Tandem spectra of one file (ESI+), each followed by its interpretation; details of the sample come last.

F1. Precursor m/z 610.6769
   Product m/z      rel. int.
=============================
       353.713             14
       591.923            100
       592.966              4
Likely inorganic or metal-containing ion. Retention 71.2 min.

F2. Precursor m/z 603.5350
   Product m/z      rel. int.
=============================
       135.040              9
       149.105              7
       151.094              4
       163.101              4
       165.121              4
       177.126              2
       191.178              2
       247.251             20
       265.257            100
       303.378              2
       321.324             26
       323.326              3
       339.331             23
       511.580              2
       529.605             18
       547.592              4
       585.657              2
Best ion formula, uncertain: C39H71O4+. Some main peaks are unassigned, so the spectrum may be mixed. Retention 71.2 min.

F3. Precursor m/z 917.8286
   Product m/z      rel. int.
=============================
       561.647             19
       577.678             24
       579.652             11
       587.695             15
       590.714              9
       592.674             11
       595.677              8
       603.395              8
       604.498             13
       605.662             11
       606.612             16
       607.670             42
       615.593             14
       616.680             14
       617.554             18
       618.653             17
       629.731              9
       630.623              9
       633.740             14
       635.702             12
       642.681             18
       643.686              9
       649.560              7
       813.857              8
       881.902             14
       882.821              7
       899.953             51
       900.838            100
Best ion formula, uncertain: C57H109N2O6+. This scan alone may not settle the call. Retention 71.2 min.

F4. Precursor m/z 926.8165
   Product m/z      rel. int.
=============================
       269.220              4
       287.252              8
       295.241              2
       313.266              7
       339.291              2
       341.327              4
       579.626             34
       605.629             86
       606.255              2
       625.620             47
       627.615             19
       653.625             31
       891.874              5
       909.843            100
Best ion formula, uncertain: C59H108NO6+. Retention 71.2 min.

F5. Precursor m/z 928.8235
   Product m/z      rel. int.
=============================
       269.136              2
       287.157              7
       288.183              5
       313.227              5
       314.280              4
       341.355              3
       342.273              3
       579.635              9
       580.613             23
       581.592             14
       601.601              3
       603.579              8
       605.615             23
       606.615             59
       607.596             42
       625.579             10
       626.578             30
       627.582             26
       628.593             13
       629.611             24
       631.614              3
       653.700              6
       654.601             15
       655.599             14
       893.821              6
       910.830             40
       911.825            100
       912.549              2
The ion is C59H108NO6+. What was isolated is the M+2 isotope of that ion. Retention 71.2 min.

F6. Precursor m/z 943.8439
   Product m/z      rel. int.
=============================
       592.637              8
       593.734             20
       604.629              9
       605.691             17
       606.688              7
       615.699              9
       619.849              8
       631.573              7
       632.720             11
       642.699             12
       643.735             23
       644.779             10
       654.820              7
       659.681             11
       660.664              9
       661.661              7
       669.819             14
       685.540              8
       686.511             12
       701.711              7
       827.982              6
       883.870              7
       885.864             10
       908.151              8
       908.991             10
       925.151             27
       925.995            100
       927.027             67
Best ion formula, uncertain: C59H111N2O6+. Another ion of the same compound would help confirm this. Retention 71.3 min.

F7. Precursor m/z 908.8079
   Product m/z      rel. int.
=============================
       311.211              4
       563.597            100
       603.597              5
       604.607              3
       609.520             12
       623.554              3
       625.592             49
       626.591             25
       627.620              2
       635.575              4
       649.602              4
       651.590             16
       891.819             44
Best ion formula, uncertain: C59H106NO5+. Another ion of the same compound would help confirm this. Retention 71.3 min.

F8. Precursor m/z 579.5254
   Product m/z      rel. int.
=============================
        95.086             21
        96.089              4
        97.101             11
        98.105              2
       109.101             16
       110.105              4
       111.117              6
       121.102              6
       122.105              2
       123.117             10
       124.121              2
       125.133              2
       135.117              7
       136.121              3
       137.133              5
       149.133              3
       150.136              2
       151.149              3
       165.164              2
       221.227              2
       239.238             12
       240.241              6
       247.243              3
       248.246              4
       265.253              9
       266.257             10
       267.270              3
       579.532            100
Candidate ion formulas, none certain: C39H67N2O+ 0.27. Small ions: 165.164 C12H21+, 151.149 C11H19+, 149.133 C11H17+, 137.133 C10H17+, 135.117 C10H15+, 125.133 C9H17+, 123.117 C9H15+, 121.102 C9H13+, 111.117 C8H15+, 109.101 C8H13+, 97.101 C7H13+, 95.086 C7H11+. Retention 71.4 min.

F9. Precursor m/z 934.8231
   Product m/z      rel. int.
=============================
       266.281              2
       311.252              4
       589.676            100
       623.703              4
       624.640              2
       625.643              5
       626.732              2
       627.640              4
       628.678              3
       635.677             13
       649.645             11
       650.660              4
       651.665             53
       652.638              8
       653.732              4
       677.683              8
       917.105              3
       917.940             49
Best ion formula, uncertain: C61H108NO5+. This scan alone may not settle the call. Retention 71.4 min.

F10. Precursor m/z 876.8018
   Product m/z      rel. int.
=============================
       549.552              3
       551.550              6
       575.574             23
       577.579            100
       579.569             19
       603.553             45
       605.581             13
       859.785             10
The ion is C55H106NO6+. This scan alone may not settle the call. Retention 71.5 min.

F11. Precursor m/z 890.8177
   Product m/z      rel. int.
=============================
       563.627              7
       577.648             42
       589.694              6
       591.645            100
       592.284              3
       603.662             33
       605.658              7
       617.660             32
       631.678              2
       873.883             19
Best ion formula, uncertain: C56H108NO6+. Retention 71.5 min.
Peak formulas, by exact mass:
591.645 = C41H83O+
617.660 = C43H85O+

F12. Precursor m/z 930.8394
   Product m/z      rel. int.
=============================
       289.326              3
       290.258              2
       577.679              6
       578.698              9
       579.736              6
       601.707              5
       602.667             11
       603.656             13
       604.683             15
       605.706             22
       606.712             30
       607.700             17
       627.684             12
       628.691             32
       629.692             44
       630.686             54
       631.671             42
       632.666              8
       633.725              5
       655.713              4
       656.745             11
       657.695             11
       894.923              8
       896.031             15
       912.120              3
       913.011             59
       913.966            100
Best ion formula, uncertain: C59H110NO6+. What was isolated is the M+2 isotope of that ion. Retention 71.5 min.

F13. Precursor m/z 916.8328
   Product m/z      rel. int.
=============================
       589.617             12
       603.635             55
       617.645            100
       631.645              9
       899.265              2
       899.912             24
Best ion formula, uncertain: C58H110NO6+. Retention 71.5 min.

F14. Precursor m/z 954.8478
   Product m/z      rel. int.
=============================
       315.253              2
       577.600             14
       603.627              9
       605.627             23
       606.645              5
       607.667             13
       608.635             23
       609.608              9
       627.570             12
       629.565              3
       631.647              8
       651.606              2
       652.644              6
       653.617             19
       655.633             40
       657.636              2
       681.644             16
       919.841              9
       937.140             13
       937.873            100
Best ion formula, uncertain: C61H112NO6+. Retention 71.6 min.

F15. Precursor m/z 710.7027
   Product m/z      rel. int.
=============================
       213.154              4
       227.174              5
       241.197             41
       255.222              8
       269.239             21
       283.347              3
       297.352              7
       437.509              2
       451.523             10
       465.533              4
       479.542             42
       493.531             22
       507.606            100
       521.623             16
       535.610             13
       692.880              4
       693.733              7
Best ion formula, uncertain: C45H92NO4+. This scan alone may not settle the call. Retention 71.6 min.

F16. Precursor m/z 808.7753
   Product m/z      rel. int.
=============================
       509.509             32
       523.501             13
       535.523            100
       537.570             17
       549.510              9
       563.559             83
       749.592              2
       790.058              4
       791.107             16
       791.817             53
Best ion formula, uncertain: C51H102NO5+. Some main peaks are unassigned, so the spectrum may be mixed. Retention 71.6 min.

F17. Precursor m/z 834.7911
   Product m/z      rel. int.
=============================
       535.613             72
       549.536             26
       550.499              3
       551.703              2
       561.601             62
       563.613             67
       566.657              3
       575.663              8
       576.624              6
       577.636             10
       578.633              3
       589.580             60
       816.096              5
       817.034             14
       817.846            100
Best ion formula, uncertain: C53H104NO5+. Retention 71.6 min.

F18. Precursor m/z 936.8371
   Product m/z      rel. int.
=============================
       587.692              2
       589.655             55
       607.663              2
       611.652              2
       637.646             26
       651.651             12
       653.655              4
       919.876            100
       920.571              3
Best ion formula, uncertain: C61H110NO5+. This scan alone may not settle the call. Retention 71.7 min.

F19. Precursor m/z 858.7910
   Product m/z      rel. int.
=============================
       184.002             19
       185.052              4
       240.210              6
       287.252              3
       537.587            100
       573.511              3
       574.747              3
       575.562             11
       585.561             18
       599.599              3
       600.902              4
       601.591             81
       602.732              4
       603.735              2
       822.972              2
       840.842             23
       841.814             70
Best ion formula, uncertain: C55H104NO5+. Retention 71.7 min.
Peak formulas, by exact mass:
585.561 = C40H73O2+
601.591 = C41H77O2+

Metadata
Organism or sample type: Homo sapiens
Instrument: LTQ Orbitrap Velos
Study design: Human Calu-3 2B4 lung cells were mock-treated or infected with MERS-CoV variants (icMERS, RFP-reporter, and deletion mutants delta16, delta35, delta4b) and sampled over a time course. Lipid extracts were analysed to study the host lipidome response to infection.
Time: 12 hours
Material: Calu-3 2B4 cells
Method: lipidomics, positive mode
Treatment: mock infection
Data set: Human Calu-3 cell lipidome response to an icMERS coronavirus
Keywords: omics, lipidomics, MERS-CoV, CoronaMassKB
